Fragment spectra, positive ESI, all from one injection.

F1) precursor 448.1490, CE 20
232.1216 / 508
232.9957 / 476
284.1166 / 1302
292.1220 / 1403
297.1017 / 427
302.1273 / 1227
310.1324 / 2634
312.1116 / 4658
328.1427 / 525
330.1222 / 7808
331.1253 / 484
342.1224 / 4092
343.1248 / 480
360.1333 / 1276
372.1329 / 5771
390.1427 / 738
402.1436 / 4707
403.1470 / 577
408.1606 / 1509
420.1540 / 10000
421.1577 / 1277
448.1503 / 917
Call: Losses from the precursor: CO to 420.1540, CH2O2 to 402.1436. Ranked ion formulas (unconfirmed): C15H30NO12S+ (score 0.29, explains 84%). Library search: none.

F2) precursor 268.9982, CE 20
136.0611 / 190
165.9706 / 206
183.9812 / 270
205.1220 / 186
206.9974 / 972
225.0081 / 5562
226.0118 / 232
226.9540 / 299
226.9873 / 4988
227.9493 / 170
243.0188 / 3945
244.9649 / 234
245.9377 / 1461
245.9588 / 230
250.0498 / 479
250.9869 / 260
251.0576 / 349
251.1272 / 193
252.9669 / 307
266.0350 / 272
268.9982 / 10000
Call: Losses from the precursor: C2H2O to 226.9873, CO2 to 225.0081. No formula scored well. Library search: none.

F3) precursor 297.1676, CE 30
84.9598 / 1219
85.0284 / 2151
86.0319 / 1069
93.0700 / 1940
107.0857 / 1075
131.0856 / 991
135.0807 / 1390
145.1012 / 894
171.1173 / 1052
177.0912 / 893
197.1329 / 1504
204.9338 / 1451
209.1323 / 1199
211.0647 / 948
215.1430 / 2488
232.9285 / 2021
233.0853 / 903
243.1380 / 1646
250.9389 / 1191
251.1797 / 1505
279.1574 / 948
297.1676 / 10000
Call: The ion is C14H26NaO5+. May be an in-source fragment.

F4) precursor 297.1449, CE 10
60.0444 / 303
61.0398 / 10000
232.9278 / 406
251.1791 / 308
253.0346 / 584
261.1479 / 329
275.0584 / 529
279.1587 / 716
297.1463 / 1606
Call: Ranked ion formulas (unconfirmed): C14H21N2O5+ (score 0.25, explains 42%). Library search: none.

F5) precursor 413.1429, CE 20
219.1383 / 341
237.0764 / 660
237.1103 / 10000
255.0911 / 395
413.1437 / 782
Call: Ion C17H26NaO10+, likely [M+Na]+ of C17H26O10; structure open.
Peak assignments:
  413.1437 precursor
  237.1103 C11H18NaO4+
  237.0764 C12H13O5+

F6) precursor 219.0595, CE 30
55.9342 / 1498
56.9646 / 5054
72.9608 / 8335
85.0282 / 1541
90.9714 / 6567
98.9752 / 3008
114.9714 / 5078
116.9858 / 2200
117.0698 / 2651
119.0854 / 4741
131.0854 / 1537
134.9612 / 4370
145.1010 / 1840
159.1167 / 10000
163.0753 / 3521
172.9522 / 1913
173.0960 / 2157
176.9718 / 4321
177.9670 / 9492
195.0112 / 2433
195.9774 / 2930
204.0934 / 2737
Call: Fragments with one fitting formula: 131.0854 C10H11+, 119.0854 C9H11+, 117.0698 C9H9+, 85.0282 C4H5O2+. No formula scored well. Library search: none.

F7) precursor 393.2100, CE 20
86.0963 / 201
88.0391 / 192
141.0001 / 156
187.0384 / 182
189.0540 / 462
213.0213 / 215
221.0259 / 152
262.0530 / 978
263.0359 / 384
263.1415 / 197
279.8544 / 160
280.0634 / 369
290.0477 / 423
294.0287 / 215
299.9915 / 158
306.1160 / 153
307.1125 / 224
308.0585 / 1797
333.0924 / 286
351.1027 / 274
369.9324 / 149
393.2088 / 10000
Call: Fragments with one fitting formula: 88.0391 C3H6NO2+, 86.0963 C5H12N+. No formula scored well. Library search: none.

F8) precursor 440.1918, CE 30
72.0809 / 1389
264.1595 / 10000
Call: Tentative composition C21H30NO9+.
Peak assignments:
  264.1595 C15H22NO3+
  72.0809 C4H10N+

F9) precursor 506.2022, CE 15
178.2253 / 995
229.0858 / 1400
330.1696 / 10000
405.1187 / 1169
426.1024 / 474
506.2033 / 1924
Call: Losses from the precursor: C6H8O6 to 330.1696. Ranked ion formulas (unconfirmed): C25H32NO10+ (score 0.54, explains 47%). The first would be C25H28O10 as [M+NH4]+. Assuming C25H32NO10+: assigned ions: 405.1187 C20H21O9+, 330.1696 C19H24NO4+, 229.0858 C14H13O3+. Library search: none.

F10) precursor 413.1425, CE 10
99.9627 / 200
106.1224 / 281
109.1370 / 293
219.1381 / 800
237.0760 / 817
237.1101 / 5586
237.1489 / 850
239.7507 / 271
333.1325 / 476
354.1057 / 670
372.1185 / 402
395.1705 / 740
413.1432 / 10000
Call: Ion C17H26NaO10+, likely [M+Na]+ of C17H26O10; structure open.
Peak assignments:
  413.1432 precursor
  237.1489 C14H21O3+
  237.1101 C11H18NaO4+
  237.0760 C12H13O5+
  219.1381 C14H19O2+

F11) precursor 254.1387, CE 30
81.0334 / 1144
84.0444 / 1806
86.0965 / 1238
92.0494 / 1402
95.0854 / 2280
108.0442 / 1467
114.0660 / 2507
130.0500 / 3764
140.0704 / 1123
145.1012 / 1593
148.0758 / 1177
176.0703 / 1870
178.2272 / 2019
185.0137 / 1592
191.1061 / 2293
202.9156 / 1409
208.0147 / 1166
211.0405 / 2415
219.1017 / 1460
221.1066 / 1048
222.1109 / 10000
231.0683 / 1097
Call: Tentative composition C13H20NO4+. A better scan would help confirm this.

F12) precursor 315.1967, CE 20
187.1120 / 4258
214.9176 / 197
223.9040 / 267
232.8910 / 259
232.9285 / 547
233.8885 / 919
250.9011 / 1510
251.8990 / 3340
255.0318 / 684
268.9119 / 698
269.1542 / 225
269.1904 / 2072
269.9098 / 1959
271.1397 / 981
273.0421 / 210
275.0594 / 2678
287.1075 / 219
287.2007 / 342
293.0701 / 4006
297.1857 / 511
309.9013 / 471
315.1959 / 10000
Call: The ion is C20H27O3+. A better scan would help confirm this.

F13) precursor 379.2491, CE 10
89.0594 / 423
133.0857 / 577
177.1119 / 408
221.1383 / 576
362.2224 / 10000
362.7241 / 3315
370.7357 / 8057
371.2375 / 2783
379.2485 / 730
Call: Losses from the precursor: NH3 to 362.2224. Fragments with one fitting formula: 133.0857 C6H13O3+. No formula scored well. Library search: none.

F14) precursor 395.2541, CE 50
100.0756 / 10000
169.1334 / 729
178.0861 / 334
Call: Ion C21H35N2O5+, likely [M+H]+ of C21H34N2O5; structure open. A better scan would help confirm this.
Peak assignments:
  169.1334 C9H17N2O+
  100.0756 C5H10NO+

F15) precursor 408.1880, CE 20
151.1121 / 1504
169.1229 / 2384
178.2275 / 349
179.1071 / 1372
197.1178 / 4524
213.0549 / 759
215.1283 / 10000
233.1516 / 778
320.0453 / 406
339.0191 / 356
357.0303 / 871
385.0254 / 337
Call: Ion C17H30NO10+, likely [M+NH4]+ of C17H26O10; structure open.
Peak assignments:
  215.1283 C11H19O4+
  213.0549 C13H9O3+
  197.1178 C11H17O3+
  179.1071 C11H15O2+
  169.1229 C10H17O2+
  151.1121 C10H15O+

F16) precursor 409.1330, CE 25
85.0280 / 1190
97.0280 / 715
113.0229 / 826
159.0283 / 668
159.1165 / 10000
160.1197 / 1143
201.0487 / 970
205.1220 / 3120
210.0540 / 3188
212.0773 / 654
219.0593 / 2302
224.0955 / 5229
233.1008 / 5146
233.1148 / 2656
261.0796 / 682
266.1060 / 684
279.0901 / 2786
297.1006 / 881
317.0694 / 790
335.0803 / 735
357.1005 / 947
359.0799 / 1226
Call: Losses from the precursor: C6H8O6 to 233.1008, C12H20O10 to 85.0280. No formula scored well. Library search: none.

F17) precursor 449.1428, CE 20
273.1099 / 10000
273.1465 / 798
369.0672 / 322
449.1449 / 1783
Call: Ion C20H26NaO10+, likely [M+Na]+ of C20H26O10; structure open. Likely class: Organooxygen compounds.
Peak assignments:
  449.1449 precursor
  273.1465 C15H22NaO3+
  273.1099 C14H18NaO4+
Possible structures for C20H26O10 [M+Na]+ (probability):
  delta-CEHC glucuronide, Cc1cc(OC2OC(C(=O)O)C(O)C(O)C2O)cc2c1OC(C)(CCC(=O)O)CC2, p=0.08
  CC(C)=CCc1cc(CC(O)C(=O)OC2OC(C(=O)O)C(O)C(O)C2O)ccc1O, p=0.05
  not listed, p=0.87

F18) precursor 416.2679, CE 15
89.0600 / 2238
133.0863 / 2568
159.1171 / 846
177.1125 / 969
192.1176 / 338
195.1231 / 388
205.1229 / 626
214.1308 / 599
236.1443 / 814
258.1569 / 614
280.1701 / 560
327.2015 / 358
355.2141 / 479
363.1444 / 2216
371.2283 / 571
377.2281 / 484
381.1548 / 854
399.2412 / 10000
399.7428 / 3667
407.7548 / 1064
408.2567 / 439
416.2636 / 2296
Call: Losses from the precursor: NH3 to 399.2412. Fragments with one fitting formula: 159.1171 C12H15+, 133.0863 C6H13O3+, 89.0600 C4H9O2+. Possible markers: 133.0863 (polyethylene glycol unit), 89.0600 (polyethylene glycol unit). No formula scored well. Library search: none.

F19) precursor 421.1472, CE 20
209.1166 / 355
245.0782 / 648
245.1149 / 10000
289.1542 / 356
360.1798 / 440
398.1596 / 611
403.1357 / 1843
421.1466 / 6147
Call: Ion C19H26NaO9+, likely [M+Na]+ of C19H26O9; structure open.
Peak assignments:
  421.1466 precursor
  245.1149 C13H18NaO3+
  245.0782 C12H14NaO4+

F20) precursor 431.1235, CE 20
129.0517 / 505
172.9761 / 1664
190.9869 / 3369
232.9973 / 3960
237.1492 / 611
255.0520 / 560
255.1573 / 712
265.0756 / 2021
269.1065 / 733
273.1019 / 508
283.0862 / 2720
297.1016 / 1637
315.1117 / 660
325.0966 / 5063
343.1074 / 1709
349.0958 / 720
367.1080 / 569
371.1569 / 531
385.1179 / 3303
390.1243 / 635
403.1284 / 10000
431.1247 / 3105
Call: Losses from the precursor: CO to 403.1284, CH2O2 to 385.1179. Ranked ion formulas (unconfirmed): C16H23N4O8S+ (score 0.63, explains 89%). The first would be C16H22N4O8S as [M+H]+. Assuming C16H23N4O8S+: main product ions: 403.1284 C15H23N4O7S+, 385.1179 C15H21N4O6S+, 371.1569 C15H23N4O7+, 367.1080 C15H19N4O5S+, 349.0958 C14H21O8S+, 343.1074 C13H19N4O5S+, 283.0862 C11H15N4O3S+, 273.1019 C10H17N4O3S+, 265.0756 C11H13N4O2S+, 237.1492 C14H21O3+, 232.9973 C5H5N4O5S+. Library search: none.

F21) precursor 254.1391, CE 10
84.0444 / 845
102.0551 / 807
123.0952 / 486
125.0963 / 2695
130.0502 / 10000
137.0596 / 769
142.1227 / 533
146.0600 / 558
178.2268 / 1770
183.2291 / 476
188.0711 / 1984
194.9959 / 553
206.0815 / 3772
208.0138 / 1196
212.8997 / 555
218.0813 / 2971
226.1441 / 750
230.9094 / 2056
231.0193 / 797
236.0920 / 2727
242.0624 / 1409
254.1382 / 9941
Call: Tentative composition C13H20NO4+. Likely class: Carboxylic acids and derivatives.
Peak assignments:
  254.1382 precursor
  226.1441 C12H20NO3+ loss of CO
  206.0815 C11H12NO3+ loss of C2H8O
  188.0711 C11H10NO2+ loss of C2H10O2
  142.1227 C8H16NO+
  137.0596 C8H9O2+
  130.0502 C5H8NO3+
  125.0963 C8H13O+
  102.0551 C4H8NO2+
  84.0444 C4H6NO+

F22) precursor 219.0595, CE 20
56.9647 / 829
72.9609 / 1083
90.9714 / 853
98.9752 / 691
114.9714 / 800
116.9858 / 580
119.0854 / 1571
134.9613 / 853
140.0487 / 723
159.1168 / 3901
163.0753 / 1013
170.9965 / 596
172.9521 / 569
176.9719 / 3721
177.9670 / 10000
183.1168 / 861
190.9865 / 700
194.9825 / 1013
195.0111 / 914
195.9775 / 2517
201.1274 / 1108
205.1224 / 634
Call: Fragments with one fitting formula: 119.0854 C9H11+. No formula scored well. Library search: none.

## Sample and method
Source given for the study: Homo sapiens
Data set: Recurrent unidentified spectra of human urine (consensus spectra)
